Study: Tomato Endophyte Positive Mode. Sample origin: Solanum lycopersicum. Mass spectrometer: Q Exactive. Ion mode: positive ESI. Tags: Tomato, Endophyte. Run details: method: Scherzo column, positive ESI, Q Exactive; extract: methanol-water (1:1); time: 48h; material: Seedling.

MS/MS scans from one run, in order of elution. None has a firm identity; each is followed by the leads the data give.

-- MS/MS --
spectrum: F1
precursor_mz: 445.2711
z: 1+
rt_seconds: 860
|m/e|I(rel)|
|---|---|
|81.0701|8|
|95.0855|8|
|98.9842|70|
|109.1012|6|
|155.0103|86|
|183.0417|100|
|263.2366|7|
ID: Ranked ion formulas (unconfirmed): C23H42O6P+ 0.80. The first would be C23H41O6P as [M+H]+. Under C23H42O6P+: fragment formulas: 263.2366 C18H31O+, 183.0417 C5H12O5P+, 155.0103 C3H8O5P+, 109.1012 C8H13+, 98.9842 H4O4P+, 95.0855 C7H11+, 81.0701 C6H9+.

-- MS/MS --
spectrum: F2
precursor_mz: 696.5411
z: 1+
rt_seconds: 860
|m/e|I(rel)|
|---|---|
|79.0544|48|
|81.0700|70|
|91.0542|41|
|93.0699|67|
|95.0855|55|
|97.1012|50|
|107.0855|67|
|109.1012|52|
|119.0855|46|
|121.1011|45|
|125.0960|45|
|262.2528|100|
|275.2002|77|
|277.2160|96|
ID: Best ion formula, uncertain: C40H74NO8+. A better scan would help confirm this.
Assigned peaks: 79.0544 C6H7+; 81.0700 C6H9+; 91.0542 C7H7+; 93.0699 C7H9+; 95.0855 C7H11+; 97.1012 C7H13+; 107.0855 C8H11+; 109.1012 C8H13+; 119.0855 C9H11+; 121.1011 C9H13+; 125.0960 C8H13O+; 262.2528 C18H32N+; 275.2002 C18H27O2+; 277.2160 C18H29O2+

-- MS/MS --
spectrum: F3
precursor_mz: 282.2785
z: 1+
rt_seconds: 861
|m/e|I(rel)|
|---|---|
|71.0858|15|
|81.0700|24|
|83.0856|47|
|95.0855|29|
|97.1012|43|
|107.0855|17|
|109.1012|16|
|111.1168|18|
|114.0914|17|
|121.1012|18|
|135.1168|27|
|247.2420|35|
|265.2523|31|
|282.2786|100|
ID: Tentatively the lipid FA 18:1 amide (C18H35NO, [M+H]+).
Assigned peaks: 71.0858 C5H11+; 81.0700 C6H9+; 83.0856 C6H11+; 95.0855 C7H11+; 97.1012 C7H13+; 107.0855 C8H11+; 109.1012 C8H13+; 111.1168 C8H15+; 114.0914 C6H12NO+; 121.1012 C9H13+; 135.1168 C10H15+; 247.2420 C18H31+ loss of H2O + NH3; 265.2523 C18H33O+ loss of NH3; 282.2786 C18H36NO+ (precursor)

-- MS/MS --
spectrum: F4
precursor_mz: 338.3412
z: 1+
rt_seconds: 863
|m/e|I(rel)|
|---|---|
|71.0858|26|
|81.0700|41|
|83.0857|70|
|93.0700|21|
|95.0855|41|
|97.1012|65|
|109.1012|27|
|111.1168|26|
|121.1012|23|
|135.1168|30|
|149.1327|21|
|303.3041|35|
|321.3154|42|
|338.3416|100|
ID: C22H44NO+; most likely C22H43NO as [M+H]+. No structure assigned. Class: Fatty Acyls.
Assigned peaks: 71.0858 C5H11+; 81.0700 C6H9+; 83.0857 C6H11+; 93.0700 C7H9+; 95.0855 C7H11+; 97.1012 C7H13+; 109.1012 C8H13+; 111.1168 C8H15+; 121.1012 C9H13+; 135.1168 C10H15+; 149.1327 C11H17+; 303.3041 C22H39+ loss of H2O + NH3; 321.3154 C22H41O+ loss of NH3; 338.3416 C22H44NO+ (precursor)

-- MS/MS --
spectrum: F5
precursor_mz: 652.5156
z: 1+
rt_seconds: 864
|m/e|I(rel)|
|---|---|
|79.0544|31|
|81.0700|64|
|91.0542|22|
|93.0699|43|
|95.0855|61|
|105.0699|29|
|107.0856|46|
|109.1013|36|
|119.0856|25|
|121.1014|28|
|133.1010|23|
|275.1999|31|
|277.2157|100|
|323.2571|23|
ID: Best ion formula, uncertain: C38H70NO7+. A better scan would help confirm this.
Assigned peaks: 79.0544 C6H7+; 81.0700 C6H9+; 91.0542 C7H7+; 93.0699 C7H9+; 95.0855 C7H11+; 105.0699 C8H9+; 107.0856 C8H11+; 109.1013 C8H13+; 119.0856 C9H11+; 121.1014 C9H13+; 133.1010 C10H13+; 275.1999 C18H27O2+; 277.2157 C18H29O2+; 323.2571 C20H35O3+

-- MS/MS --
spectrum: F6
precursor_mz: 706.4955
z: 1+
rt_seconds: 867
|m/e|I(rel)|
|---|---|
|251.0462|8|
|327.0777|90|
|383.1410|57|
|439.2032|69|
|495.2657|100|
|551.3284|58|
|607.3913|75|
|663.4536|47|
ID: Ranked ion formulas (unconfirmed): C44H69NO4P+ 0.11.

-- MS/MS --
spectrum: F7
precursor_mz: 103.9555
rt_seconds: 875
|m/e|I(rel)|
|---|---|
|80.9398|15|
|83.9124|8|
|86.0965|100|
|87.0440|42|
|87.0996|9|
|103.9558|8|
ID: Not annotated.

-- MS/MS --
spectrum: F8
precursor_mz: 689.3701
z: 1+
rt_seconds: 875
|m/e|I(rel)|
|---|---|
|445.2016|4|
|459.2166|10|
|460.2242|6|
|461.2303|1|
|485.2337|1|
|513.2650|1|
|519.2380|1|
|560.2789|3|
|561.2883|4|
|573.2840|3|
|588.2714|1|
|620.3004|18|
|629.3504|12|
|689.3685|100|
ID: Best ion formula, uncertain: C42H49N4O5+.
Assigned peaks: 460.2242 C27H30N3O4+; 519.2380 C32H31N4O3+; 560.2789 C37H38NO4+; 573.2840 C36H37N4O3+; 620.3004 C37H40N4O5+•; 629.3504 C40H45N4O3+ loss of C2H4O2; 689.3685 C42H49N4O5+ (precursor)

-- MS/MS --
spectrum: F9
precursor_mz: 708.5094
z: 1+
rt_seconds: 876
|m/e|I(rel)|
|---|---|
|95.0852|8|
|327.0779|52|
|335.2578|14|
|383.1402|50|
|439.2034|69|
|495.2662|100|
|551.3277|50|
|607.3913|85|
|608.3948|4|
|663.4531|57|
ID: Ranked ion formulas (unconfirmed): C46H66N3O3+ 0.11. Losses from the precursor: C2H7N to 663.4531. By mass alone: 95.0852 C7H11+.

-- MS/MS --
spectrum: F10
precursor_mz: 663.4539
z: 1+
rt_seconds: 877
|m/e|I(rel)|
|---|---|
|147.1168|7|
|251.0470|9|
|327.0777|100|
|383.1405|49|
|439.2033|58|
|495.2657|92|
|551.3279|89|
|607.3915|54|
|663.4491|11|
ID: Ranked ion formulas (unconfirmed): C42H64O4P+ 0.61. The first would be C42H63O4P as [M+H]+. Under C42H64O4P+: assigned ions: 607.3915 C38H56O4P+, 551.3279 C34H48O4P+, 495.2657 C30H40O4P+, 439.2033 C26H32O4P+, 383.1405 C22H24O4P+, 327.0777 C18H16O4P+, 251.0470 C12H12O4P+, 147.1168 C11H15+. Losses from the precursor: C4H8 to 607.3915.

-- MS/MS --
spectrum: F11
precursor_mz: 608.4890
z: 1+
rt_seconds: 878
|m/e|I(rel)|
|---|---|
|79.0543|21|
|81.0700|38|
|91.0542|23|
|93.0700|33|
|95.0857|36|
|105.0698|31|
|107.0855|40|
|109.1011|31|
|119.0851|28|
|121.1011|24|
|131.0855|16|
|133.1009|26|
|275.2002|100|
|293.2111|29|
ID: Best ion formula, uncertain: C36H66NO6+.
Assigned peaks: 79.0543 C6H7+; 81.0700 C6H9+; 91.0542 C7H7+; 93.0700 C7H9+; 95.0857 C7H11+; 105.0698 C8H9+; 107.0855 C8H11+; 109.1011 C8H13+; 119.0851 C9H11+; 121.1011 C9H13+; 131.0855 C10H11+; 133.1009 C10H13+; 275.2002 C18H27O2+; 293.2111 C18H29O3+

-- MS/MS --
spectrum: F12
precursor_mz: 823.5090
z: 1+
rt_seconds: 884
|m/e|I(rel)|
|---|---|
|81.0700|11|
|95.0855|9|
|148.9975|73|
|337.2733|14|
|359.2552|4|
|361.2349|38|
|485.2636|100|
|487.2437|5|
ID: By mass alone: 95.0855 C7H11+, 81.0700 C6H9+.

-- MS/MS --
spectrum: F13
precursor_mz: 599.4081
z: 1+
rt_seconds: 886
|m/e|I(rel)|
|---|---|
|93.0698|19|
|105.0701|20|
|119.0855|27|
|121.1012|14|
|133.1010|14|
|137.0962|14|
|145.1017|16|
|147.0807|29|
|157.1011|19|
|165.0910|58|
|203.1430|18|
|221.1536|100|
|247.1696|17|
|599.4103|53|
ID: Best ion formula, uncertain: C40H55O4+.
Assigned peaks: 93.0698 C7H9+; 105.0701 C8H9+; 119.0855 C9H11+; 121.1012 C9H13+; 133.1010 C10H13+; 137.0962 C9H13O+; 145.1017 C11H13+; 147.0807 C10H11O+; 157.1011 C12H13+; 165.0910 C10H13O2+; 203.1430 C14H19O+; 221.1536 C14H21O2+; 247.1696 C16H23O2+; 599.4103 C40H55O4+ (precursor)

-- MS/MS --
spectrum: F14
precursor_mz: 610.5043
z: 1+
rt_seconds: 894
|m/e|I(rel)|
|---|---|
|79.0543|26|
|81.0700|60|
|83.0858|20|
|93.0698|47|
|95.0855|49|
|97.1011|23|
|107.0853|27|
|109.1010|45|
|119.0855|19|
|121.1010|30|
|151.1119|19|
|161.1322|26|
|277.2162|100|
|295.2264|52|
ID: C36H68NO6+; most likely C36H64O6 as [M+NH4]+. No structure assigned.
Assigned peaks: 79.0543 C6H7+; 81.0700 C6H9+; 83.0858 C6H11+; 93.0698 C7H9+; 95.0855 C7H11+; 97.1011 C7H13+; 107.0853 C8H11+; 109.1010 C8H13+; 119.0855 C9H11+; 121.1010 C9H13+; 151.1119 C10H15O+; 161.1322 C12H17+; 277.2162 C18H29O2+; 295.2264 C18H31O3+

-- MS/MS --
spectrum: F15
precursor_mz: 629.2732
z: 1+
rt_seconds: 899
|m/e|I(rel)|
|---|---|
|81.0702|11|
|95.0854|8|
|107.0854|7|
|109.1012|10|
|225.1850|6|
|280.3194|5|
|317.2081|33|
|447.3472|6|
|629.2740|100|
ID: Best ion formula, uncertain: C36H38N4NaO5+. Another ion of the same compound would help confirm this.

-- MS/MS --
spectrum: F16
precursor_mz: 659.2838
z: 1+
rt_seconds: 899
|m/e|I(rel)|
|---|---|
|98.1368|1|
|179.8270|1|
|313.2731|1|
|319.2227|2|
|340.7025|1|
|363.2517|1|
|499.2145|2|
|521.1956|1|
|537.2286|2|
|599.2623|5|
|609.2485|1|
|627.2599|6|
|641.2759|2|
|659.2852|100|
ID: Best ion formula, uncertain: C37H40N4NaO6+. Class: Tetrapyrroles and derivatives. Another ion of the same compound would help confirm this.
Assigned peaks: 599.2623 C35H36N4NaO4+ loss of C2H4O2; 627.2599 C36H36N4NaO5+ loss of CH4O; 641.2759 C37H38N4NaO5+ loss of H2O; 659.2852 C37H40N4NaO6+ (precursor)

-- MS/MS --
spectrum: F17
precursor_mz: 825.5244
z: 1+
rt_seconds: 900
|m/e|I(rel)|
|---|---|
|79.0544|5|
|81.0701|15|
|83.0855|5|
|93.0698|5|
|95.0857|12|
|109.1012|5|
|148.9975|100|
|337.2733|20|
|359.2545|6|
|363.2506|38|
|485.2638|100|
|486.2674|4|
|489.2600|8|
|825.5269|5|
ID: By mass alone: 109.1012 C8H13+, 95.0857 C7H11+, 83.0855 C6H11+, 81.0701 C6H9+.

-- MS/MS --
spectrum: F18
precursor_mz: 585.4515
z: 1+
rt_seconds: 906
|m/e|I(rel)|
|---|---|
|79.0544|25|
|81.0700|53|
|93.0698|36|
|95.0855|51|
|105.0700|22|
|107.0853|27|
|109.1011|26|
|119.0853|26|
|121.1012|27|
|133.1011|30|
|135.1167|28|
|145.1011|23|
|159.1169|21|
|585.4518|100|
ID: Best ion formula, uncertain: C37H61O5+.
Assigned peaks: 79.0544 C6H7+; 81.0700 C6H9+; 93.0698 C7H9+; 95.0855 C7H11+; 105.0700 C8H9+; 107.0853 C8H11+; 109.1011 C8H13+; 119.0853 C9H11+; 121.1012 C9H13+; 133.1011 C10H13+; 135.1167 C10H15+; 145.1011 C11H13+; 159.1169 C12H15+; 585.4518 C37H61O5+ (precursor)

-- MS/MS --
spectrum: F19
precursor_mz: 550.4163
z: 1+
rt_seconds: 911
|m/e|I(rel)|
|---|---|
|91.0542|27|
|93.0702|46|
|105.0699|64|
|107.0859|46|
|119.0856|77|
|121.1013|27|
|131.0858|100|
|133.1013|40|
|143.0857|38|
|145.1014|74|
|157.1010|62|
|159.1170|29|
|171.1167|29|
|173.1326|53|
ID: By mass alone: 173.1326 C13H17+, 171.1167 C13H15+, 159.1170 C12H15+, 157.1010 C12H13+, 145.1014 C11H13+, 143.0857 C11H11+, 133.1013 C10H13+, 131.0858 C10H11+, 121.1013 C9H13+, 119.0856 C9H11+, 107.0859 C8H11+, 105.0699 C8H9+, 93.0702 C7H9+, 91.0542 C7H7+.

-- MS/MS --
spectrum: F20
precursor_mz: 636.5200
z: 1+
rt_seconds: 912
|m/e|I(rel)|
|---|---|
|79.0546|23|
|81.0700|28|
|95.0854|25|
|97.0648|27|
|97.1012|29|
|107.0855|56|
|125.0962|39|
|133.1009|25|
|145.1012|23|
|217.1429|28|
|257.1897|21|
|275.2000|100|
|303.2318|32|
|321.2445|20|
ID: Best ion formula, uncertain: C38H70NO6+.
Assigned peaks: 79.0546 C6H7+; 81.0700 C6H9+; 95.0854 C7H11+; 97.0648 C6H9O+; 97.1012 C7H13+; 107.0855 C8H11+; 125.0962 C8H13O+; 133.1009 C10H13+; 145.1012 C11H13+; 217.1429 C11H21O4+; 257.1897 C18H25O+; 275.2000 C18H27O2+; 303.2318 C20H31O2+; 321.2445 C23H31N+•

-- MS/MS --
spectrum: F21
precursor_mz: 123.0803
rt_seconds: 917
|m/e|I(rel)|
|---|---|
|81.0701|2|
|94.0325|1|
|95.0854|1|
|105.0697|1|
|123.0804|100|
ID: C8H11O+; most likely C8H10O as [M+H]+. No structure assigned.
Ranked candidates for C8H10O [M+H]+: 1-methylbicyclo[2.2.1]hept-5-en-2-one, CC12C=CC(CC1=O)C2 (7%); 1-[(1R,5S,6R)-6-bicyclo[3.1.0]hex-2-enyl]ethanone, CC(=O)C1C2C=CCC21 (5%); 4-methylbicyclo[2.2.1]hept-5-en-2-one, CC12C=CC(C1)C(=O)C2 (5%); 2-propan-2-ylcyclopenta-2,4-dien-1-one, CC(C)C1=CC=CC1=O (3%); something else (80%)
Assigned peaks: 81.0701 C6H9+ loss of C2H2O; 95.0854 C7H11+ loss of CO; 105.0697 C8H9+ loss of H2O; 123.0804 C8H11O+ (precursor)

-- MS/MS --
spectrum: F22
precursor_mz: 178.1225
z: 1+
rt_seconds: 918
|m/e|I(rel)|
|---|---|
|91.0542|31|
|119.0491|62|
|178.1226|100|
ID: Ion formula C11H16NO+; adduct and structure open.
Ranked candidates for C11H16NO [M]+: trimethyl(phenacyl)azanium, C[N+](C)(C)CC(=O)c1ccccc1 (28%); (2-formylphenyl)methyl-trimethylazanium, C[N+](C)(C)Cc1ccccc1C=O (18%); [(E)-2-(4-hydroxyphenyl)ethenyl]-trimethylazanium, C[N+](C)(C)C=Cc1ccc(O)cc1 (13%); trimethyl-(4-methylbenzoyl)azanium, Cc1ccc(C(=O)[N+](C)(C)C)cc1 (5%); something else (36%)
Assigned peaks: 91.0542 C7H7+ loss of C4H9NO; 119.0491 C8H7O+ loss of C3H9N; 178.1226 C11H16NO+ (precursor)

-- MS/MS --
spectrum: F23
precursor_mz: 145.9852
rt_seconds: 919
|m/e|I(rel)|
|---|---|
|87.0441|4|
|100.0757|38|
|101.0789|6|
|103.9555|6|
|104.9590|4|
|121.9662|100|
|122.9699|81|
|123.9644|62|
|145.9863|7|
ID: Reads as inorganic or metal-containing ion.

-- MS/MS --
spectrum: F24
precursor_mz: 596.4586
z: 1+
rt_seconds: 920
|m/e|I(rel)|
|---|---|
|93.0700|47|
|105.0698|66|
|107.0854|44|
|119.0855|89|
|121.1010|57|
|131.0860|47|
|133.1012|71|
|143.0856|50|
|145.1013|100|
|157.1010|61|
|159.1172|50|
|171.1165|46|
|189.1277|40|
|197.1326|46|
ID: Ranked ion formulas (unconfirmed): C38H63NO2P+ 0.14. By mass alone: 171.1165 C13H15+, 159.1172 C12H15+, 157.1010 C12H13+, 145.1013 C11H13+, 143.0856 C11H11+, 133.1012 C10H13+, 131.0860 C10H11+, 121.1010 C9H13+, 119.0855 C9H11+, 107.0854 C8H11+, 105.0698 C8H9+, 93.0700 C7H9+.

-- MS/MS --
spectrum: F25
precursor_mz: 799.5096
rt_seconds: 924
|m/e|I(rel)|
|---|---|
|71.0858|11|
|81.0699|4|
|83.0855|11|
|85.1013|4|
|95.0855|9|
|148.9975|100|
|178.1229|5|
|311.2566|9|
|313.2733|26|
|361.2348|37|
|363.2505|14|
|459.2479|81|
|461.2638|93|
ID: By mass alone: 95.0855 C7H11+, 83.0855 C6H11+, 71.0858 C5H11+.

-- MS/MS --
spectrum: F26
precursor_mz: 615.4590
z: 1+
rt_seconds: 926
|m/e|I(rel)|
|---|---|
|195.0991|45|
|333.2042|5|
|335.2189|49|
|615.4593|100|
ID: Best ion formula, uncertain: C36H64NaO6+.
Assigned peaks: 195.0991 C9H16NaO3+; 333.2042 C18H30NaO4+; 335.2189 C18H32NaO4+; 615.4593 C36H64NaO6+ (precursor)

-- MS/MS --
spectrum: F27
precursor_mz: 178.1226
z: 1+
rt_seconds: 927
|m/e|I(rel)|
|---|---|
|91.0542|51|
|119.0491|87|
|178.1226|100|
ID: Ion formula C11H16NO+; adduct and structure open.
Ranked candidates for C11H16NO [M]+: trimethyl(phenacyl)azanium, C[N+](C)(C)CC(=O)c1ccccc1 (28%); (2-formylphenyl)methyl-trimethylazanium, C[N+](C)(C)Cc1ccccc1C=O (18%); [(E)-2-(4-hydroxyphenyl)ethenyl]-trimethylazanium, C[N+](C)(C)C=Cc1ccc(O)cc1 (13%); trimethyl-(4-methylbenzoyl)azanium, Cc1ccc(C(=O)[N+](C)(C)C)cc1 (5%); something else (36%)
Assigned peaks: 91.0542 C7H7+ loss of C4H9NO; 119.0491 C8H7O+ loss of C3H9N; 178.1226 C11H16NO+ (precursor)

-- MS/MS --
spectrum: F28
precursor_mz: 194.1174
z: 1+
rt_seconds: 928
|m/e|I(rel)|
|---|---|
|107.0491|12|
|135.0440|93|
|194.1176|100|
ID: Ion formula C11H16NO2+; adduct and structure open.
Assigned peaks: 107.0491 C7H7O+ loss of C4H9NO; 135.0440 C8H7O2+ loss of C3H9N; 194.1176 C11H16NO2+ (precursor)

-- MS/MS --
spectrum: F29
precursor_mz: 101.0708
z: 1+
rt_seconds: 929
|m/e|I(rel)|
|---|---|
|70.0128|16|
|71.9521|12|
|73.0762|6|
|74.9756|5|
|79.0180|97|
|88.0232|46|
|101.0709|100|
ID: By mass alone: 73.0762 C3H9N2+.
